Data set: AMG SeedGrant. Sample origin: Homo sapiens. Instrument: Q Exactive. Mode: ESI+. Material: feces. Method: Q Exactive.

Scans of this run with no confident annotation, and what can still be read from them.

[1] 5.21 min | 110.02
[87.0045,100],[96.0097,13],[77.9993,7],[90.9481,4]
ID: Likely magnesium adduct ion: MgC2H4N3O+. (p = 0.92)

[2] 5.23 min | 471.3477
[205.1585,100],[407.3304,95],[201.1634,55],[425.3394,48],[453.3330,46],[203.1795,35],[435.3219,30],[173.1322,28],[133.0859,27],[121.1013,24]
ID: Small ions: 173.1322 C13H17+, 133.0859 C6H13O3+, 121.1013 C9H13+.

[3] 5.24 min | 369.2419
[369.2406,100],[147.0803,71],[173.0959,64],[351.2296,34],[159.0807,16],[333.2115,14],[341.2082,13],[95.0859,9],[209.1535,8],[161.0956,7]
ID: Small ions: 95.0859 C7H11+.

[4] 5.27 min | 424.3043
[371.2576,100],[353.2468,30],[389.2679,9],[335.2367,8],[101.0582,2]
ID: No confident match or formula.

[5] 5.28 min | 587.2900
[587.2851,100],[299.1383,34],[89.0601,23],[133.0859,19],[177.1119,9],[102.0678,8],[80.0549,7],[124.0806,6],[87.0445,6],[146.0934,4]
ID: Small ions: 133.0859 C6H13O3+, 89.0601 C4H9O2+, 87.0445 C4H7O2+.

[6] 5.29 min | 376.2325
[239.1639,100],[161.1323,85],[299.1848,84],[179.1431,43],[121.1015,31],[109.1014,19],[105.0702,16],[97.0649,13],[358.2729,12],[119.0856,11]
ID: Small ions: 161.1323 C12H17+, 121.1015 C9H13+, 119.0856 C9H11+, 109.1014 C8H13+, 105.0702 C8H9+, 97.0649 C6H9O+.

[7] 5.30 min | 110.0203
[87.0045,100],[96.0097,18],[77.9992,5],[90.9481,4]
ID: Likely magnesium adduct ion: MgC2H4N3O+. (p = 0.92)

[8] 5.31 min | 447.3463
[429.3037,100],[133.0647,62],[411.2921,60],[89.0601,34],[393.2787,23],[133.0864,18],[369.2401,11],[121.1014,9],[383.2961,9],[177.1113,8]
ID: Small ions: 133.0864 C6H13O3+, 121.1014 C9H13+, 89.0601 C4H9O2+.

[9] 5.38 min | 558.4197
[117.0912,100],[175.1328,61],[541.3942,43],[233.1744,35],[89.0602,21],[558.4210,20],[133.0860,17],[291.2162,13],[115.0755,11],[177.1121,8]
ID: Small ions: 133.0860 C6H13O3+, 117.0912 C6H13O2+, 115.0755 C6H11O2+, 89.0602 C4H9O2+.

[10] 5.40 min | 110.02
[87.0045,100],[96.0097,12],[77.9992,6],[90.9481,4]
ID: Likely magnesium adduct ion: MgC2H4N3O+. (p = 0.92)

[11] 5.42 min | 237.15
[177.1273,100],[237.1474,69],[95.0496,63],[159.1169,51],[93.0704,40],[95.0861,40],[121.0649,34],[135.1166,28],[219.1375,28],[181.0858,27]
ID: Small ions: 159.1169 C12H15+, 135.1166 C10H15+, 121.0649 C8H9O+, 95.0861 C7H11+, 95.0496 C6H7O+, 93.0704 C7H9+.

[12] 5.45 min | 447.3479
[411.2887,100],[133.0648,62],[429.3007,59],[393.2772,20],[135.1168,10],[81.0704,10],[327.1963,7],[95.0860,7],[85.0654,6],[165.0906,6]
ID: Small ions: 135.1168 C10H15+, 95.0860 C7H11+, 85.0654 C5H9O+, 81.0704 C6H9+.

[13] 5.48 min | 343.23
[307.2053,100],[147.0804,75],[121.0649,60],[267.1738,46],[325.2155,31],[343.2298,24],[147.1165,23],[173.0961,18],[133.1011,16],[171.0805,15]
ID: Small ions: 133.1011 C10H13+, 121.0649 C8H9O+.

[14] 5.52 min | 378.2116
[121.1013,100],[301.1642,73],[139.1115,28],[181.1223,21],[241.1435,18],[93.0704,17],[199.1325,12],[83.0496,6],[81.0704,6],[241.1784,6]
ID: Small ions: 139.1115 C9H15O+, 121.1013 C9H13+, 93.0704 C7H9+, 83.0496 C5H7O+, 81.0704 C6H9+.

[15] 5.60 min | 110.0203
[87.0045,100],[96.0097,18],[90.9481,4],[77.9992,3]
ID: Likely magnesium adduct ion: MgC2H4N3O+. (p = 0.92)

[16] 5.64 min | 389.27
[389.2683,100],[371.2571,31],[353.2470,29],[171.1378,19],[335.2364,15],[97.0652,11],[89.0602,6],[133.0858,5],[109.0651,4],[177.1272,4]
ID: Small ions: 133.0858 C6H13O3+, 109.0651 C7H9O+, 97.0652 C6H9O+, 89.0602 C4H9O2+.

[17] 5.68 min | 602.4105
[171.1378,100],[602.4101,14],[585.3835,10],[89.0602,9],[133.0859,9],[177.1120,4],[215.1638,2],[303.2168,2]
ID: Small ions: 171.1378 C10H19O2+, 133.0859 C6H13O3+, 89.0602 C4H9O2+.

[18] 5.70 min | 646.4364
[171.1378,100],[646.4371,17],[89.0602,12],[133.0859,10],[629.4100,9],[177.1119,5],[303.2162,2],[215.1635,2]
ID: Small ions: 171.1378 C10H19O2+, 133.0859 C6H13O3+, 89.0602 C4H9O2+.

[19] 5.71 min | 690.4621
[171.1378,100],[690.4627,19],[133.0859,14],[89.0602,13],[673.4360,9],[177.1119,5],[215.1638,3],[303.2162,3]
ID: Small ions: 171.1378 C10H19O2+, 133.0859 C6H13O3+, 89.0602 C4H9O2+.

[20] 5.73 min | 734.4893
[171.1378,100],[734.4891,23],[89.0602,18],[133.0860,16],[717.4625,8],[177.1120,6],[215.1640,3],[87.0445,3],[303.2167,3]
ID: Small ions: 171.1378 C10H19O2+, 133.0860 C6H13O3+, 89.0602 C4H9O2+.

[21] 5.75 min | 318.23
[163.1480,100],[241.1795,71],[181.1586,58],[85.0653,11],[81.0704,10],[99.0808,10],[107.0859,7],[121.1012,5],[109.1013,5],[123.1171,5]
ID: Small ions: 107.0859 C8H11+, 99.0808 C6H11O+, 85.0653 C5H9O+, 81.0704 C6H9+.

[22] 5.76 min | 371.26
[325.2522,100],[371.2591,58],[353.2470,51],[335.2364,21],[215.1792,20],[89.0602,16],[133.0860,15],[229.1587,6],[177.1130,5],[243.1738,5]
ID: Small ions: 133.0860 C6H13O3+, 89.0602 C4H9O2+.

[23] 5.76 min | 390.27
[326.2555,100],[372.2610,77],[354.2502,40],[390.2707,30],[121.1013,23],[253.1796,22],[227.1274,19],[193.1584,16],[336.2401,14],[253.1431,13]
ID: Best ion formula, uncertain: C24H37O4+. The selected precursor is its M+1 isotope peak.

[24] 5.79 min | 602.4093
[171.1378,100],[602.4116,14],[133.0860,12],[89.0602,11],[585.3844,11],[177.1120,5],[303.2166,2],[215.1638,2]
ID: Small ions: 171.1378 C10H19O2+, 133.0860 C6H13O3+, 89.0602 C4H9O2+.

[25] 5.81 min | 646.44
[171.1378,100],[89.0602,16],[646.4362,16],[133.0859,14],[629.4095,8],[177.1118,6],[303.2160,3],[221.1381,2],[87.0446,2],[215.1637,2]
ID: Small ions: 171.1378 C10H19O2+, 133.0859 C6H13O3+, 89.0602 C4H9O2+.

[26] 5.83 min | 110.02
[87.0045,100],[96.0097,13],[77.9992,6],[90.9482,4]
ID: Likely magnesium adduct ion: MgC2H4N3O+. (p = 0.92)

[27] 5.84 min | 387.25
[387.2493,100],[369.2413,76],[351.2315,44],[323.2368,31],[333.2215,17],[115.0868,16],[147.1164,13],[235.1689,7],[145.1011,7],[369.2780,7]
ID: Small ions: 147.1164 C11H15+, 145.1011 C11H13+, 115.0868 C5H11N2O+.

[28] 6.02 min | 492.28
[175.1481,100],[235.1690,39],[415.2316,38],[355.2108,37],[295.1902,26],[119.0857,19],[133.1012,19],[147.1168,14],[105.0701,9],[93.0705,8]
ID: Small ions: 147.1168 C11H15+, 133.1012 C10H13+, 119.0857 C9H11+, 105.0701 C8H9+, 93.0705 C7H9+.

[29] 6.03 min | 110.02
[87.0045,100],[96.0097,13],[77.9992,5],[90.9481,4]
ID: Likely magnesium adduct ion: MgC2H4N3O+. (p = 0.92)

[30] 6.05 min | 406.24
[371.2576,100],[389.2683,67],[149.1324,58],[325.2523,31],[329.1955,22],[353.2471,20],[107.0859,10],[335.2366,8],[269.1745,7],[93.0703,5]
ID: Small ions: 149.1324 C11H17+, 107.0859 C8H11+.

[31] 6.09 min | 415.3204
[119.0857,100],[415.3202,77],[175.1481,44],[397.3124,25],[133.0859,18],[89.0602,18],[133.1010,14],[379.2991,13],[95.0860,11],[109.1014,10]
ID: Small ions: 133.1010 C10H13+, 133.0859 C6H13O3+, 119.0857 C9H11+, 109.1014 C8H13+, 95.0860 C7H11+, 89.0602 C4H9O2+.

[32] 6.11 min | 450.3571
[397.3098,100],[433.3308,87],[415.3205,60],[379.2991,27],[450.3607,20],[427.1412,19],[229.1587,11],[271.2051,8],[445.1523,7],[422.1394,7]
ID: No confident match or formula.

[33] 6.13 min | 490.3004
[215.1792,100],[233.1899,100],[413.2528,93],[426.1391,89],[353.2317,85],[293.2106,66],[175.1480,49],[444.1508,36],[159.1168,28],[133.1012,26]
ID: Small ions: 159.1168 C12H15+, 133.1012 C10H13+.

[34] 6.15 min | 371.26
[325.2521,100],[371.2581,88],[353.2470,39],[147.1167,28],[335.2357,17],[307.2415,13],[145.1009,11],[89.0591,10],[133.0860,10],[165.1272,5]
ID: Small ions: 165.1272 C11H17O+, 147.1167 C11H15+, 145.1009 C11H13+, 133.0860 C6H13O3+, 89.0591 C4H9O2+.
